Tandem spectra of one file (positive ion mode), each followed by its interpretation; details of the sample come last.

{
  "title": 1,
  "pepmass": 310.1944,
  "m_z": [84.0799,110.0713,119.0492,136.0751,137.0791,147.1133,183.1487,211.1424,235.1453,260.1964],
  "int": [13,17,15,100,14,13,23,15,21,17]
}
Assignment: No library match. No confident formula. Small ions: 84.0799 C5H10N+. Retention 2.1 min.

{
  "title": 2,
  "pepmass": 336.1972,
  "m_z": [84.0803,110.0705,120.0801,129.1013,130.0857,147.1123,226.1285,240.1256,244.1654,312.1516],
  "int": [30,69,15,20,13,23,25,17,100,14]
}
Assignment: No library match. No confident formula. Small ions: 84.0803 C5H10N+. Retention 2.1 min.

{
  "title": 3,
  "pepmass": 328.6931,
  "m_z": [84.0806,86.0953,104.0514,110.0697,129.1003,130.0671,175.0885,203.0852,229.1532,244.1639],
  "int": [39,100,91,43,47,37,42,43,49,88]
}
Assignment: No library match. No confident formula. Small ions: 86.0953 C5H12N+, 84.0806 C5H10N+. Retention 2.2 min.

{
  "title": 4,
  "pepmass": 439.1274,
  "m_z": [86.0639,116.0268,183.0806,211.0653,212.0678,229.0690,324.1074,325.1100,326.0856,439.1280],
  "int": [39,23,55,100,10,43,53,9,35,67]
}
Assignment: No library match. Ranked ion formulas (unconfirmed): C18H23N4O7S+ (89% of fragment height). Retention 2.5 min.

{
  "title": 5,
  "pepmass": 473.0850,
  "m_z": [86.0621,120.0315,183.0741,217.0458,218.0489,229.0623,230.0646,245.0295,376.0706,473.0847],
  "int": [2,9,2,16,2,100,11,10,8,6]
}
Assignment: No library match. Ranked ion formulas (unconfirmed): C18H21N2O11S+ (96% of fragment height). Retention 2.6 min.

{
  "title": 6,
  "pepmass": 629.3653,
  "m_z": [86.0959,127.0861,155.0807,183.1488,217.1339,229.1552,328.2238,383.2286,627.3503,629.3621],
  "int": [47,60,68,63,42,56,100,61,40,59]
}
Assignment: [M+H]+ of C32H48N6O7; a weak lead is CCC(C)C(NC(=O)C1CCCN1C(=O)C(Cc1ccccc1)NC(=O)C1CCCN1C(=O)CN)C(=O)NC(C(=O)O)C(C)C or something close to it. Class: Polypeptides. (p = 0.51). Retention 2.7 min.
Chance of each structure for C32H48N6O7 [M+H]+: CCC(C)C(NC(=O)C1CCCN1C(=O)C(Cc1ccccc1)NC(=O)C1CCCN1C(=O)CN)C(=O)NC(C(=O)O)C(C)C 0.28; CC(C)CC(NC(=O)C1CCCN1C(=O)C(Cc1ccccc1)NC(=O)C1CCCN1C(=O)CN)C(=O)NC(C(=O)O)C(C)C (in silico) 0.05; not listed 0.67
Peaks: 629.3621 C32H49N6O7+ (precursor); 383.2286 C18H31N4O5+; 229.1552 C11H21N2O3+; 217.1339 C13H17N2O+; 183.1488 C10H19N2O+; 155.0807 C7H11N2O2+; 127.0861 C6H11N2O+; 86.0959 C5H12N+

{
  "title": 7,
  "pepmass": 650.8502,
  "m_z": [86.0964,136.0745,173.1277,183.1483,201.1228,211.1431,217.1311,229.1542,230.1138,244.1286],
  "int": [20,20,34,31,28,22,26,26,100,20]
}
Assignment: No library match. No confident formula. Small ions: 86.0964 C5H12N+. Retention 2.8 min.

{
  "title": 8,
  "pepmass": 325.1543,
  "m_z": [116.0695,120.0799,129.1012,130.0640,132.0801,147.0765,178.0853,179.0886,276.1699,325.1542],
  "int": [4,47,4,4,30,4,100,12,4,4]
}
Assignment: Likely formula C19H20N2O3 ([M+H]+, ion C19H21N2O3+). (p = 0.89). Retention 3.1 min.
Chance of each structure for C19H20N2O3 [M+H]+: NC(Cc1ccccc1)C(=O)N1Cc2ccccc2CC1C(=O)O 0.48; O=C(O)C(Cc1ccccc1)NC(=O)C1Cc2ccccc2CN1 0.14; not listed 0.38
Peaks: 325.1542 C19H21N2O3+ (precursor); 178.0853 C10H12NO2+; 132.0801 C9H10N+; 130.0640 C9H8N+

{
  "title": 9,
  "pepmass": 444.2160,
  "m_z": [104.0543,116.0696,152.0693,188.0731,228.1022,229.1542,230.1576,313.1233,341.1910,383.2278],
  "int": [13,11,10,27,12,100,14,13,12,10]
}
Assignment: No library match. No confident formula. Small ions: 116.0696 C5H10NO2+. Retention 3.1 min.

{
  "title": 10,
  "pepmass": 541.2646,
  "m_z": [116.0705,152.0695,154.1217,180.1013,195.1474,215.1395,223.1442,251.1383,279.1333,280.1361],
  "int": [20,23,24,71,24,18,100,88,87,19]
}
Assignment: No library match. No confident formula. Small ions: 116.0705 C5H10NO2+. Retention 3.1 min.

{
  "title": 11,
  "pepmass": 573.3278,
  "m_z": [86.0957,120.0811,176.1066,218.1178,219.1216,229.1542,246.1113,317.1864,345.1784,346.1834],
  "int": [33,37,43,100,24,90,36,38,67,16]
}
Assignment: Tentative composition C25H45N6O9+. This spectrum alone may not be enough to confirm it. (p = 0.56). Retention 3.1 min.
Peaks: 345.1784 C14H25N4O6+; 317.1864 C18H25N2O3+; 246.1113 C14H16NO3+; 229.1542 C11H21N2O3+; 218.1178 C13H16NO2+; 176.1066 C11H14NO+; 86.0957 C5H12N+

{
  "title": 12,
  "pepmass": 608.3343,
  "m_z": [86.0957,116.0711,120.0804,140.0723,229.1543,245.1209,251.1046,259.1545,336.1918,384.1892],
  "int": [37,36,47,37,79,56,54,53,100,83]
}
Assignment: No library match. No confident formula. Small ions: 116.0711 C5H10NO2+, 86.0957 C5H12N+. Retention 3.1 min.

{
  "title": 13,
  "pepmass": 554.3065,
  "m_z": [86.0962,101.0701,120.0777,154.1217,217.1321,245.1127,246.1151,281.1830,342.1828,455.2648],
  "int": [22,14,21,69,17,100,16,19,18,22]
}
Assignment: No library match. No confident formula. Small ions: 101.0701 C4H9N2O+, 86.0962 C5H12N+. Retention 3.2 min.

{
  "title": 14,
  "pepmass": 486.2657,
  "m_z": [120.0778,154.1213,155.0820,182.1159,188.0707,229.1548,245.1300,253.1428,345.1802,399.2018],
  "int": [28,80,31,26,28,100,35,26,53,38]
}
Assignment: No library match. No confident formula. Retention 3.3 min.

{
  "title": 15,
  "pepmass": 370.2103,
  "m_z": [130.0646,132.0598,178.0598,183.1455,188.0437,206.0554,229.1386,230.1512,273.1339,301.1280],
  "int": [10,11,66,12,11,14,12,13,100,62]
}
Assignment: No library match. No confident formula. Small ions: 130.0646 C9H8N+. Retention 3.4 min.

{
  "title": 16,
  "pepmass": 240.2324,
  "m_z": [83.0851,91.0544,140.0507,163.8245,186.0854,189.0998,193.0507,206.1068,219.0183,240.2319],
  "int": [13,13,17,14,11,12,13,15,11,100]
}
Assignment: Tentative composition C15H30NO+. This scan alone may not settle the call. Retention 3.5 min.

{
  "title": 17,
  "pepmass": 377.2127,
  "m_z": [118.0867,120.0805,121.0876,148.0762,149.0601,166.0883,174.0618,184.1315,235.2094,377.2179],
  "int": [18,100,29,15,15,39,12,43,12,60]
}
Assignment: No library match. No confident formula. Small ions: 118.0867 C5H12NO2+. Retention 3.6 min.

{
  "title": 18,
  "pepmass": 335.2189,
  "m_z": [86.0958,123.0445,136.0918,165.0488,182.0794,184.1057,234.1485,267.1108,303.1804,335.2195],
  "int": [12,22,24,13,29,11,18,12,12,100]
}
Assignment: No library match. No confident formula. Small ions: 123.0445 C7H7O2+, 86.0958 C5H12N+. Retention 3.7 min.

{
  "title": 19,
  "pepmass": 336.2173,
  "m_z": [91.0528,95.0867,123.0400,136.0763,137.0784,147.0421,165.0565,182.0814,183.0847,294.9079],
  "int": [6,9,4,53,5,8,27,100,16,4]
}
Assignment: [M+H]+ of C19H29NO4; a weak lead is C10:0 N-Acyl Tyrosine, CCCCCCCCCC(=O)NC(Cc1ccc(O)cc1)C(=O)O or something close to it. This scan alone may not settle the call. (p = 0.69). Retention 3.7 min.
Chance of each structure for C19H29NO4 [M+H]+: C10:0 N-Acyl Tyrosine, CCCCCCCCCC(=O)NC(Cc1ccc(O)cc1)C(=O)O 0.39; not listed 0.61
Peaks: 182.0814 C9H12NO3+; 165.0565 C12H7N+•; 136.0763 C8H10NO+; 91.0528 C7H7+

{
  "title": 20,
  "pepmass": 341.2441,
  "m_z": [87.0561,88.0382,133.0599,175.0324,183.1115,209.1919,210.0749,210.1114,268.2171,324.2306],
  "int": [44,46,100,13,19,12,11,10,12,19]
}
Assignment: Likely the lipid FA 14:1 amide of asparagine (C18H32N2O4, [M+H]+). (p = 0.71). Retention 4.0 min.
Peaks: 210.1114 C11H16NO3+; 183.1115 C9H15N2O2+; 133.0599 C4H9N2O3+; 88.0382 C3H6NO2+; 87.0561 C3H7N2O+

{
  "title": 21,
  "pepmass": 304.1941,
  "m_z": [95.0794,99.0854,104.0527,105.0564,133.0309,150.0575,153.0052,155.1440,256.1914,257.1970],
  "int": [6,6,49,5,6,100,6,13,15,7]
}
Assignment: [M+H]+ of C15H29NO3S; a weak lead is 2-(decanoylamino)-4-methylsulfanylbutanoic acid, CCCCCCCCCC(=O)NC(CCSC)C(=O)O or something close to it. Class: Carboxylic acids and derivatives. This scan alone may not settle the call. (p = 0.69). Retention 4.1 min.
Chance of each structure for C15H29NO3S [M+H]+: 2-(decanoylamino)-4-methylsulfanylbutanoic acid, CCCCCCCCCC(=O)NC(CCSC)C(=O)O 0.39; not listed 0.61
Peaks: 256.1914 C14H26NO3+ (CH4S lost); 150.0575 C5H12NO2S+; 133.0309 C5H9O2S+; 104.0527 C4H10NS+

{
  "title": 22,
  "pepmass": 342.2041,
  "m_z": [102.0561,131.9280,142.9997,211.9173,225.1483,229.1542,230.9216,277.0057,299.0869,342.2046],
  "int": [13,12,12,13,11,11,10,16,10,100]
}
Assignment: The ion is C19H29NNaO3+. Another ion of the same compound would help confirm this. Retention 4.5 min.

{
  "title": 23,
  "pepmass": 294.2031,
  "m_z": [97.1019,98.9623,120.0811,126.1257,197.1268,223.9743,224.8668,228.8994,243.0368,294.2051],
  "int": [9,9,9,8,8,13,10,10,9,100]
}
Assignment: The ion is C15H29NNaO3+. Another ion of the same compound would help confirm this. Retention 4.5 min.

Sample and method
Source given for the study: Homo sapiens
Acquired on: maXis
Material: culture supernatant
Medium: tryptic soy broth
Strain: Escherichia sp. 3 2 53FAA
Extract: SPE, 100% methanol elution
Setting: aerobic
Method: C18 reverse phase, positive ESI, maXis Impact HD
Study: HMP cultures full set
